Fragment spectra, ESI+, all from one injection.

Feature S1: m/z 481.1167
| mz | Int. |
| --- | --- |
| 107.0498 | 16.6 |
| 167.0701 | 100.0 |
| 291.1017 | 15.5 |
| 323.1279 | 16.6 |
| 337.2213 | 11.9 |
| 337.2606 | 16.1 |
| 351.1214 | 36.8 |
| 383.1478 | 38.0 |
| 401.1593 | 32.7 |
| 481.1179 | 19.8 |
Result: Losses from the precursor: SO3 to 401.1593. Best ion formula, uncertain: C22H25O10S+. A better scan would help confirm this. Observed at 370 s.

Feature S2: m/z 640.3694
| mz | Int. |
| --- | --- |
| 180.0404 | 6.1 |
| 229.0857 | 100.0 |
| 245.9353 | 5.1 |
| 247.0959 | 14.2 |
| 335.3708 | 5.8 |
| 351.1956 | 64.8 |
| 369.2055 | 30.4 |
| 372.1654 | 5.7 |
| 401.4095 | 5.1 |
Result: Best ion formula, uncertain: C33H54NO11+. This ion alone may not settle the call. Observed at 429 s.

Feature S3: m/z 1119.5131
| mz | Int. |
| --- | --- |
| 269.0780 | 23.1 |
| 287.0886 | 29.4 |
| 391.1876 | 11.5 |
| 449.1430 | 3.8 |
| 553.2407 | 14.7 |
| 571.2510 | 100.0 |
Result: The ion is C58H80NaO20+. Much of the strong signal is not assigned to this ion. Observed at 348 s.

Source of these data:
Source: Peperomia obtusifolia
MS platform: Orbitrap Fusion
This injection: setting: botanical garden, adult live plants; material: stem
Study: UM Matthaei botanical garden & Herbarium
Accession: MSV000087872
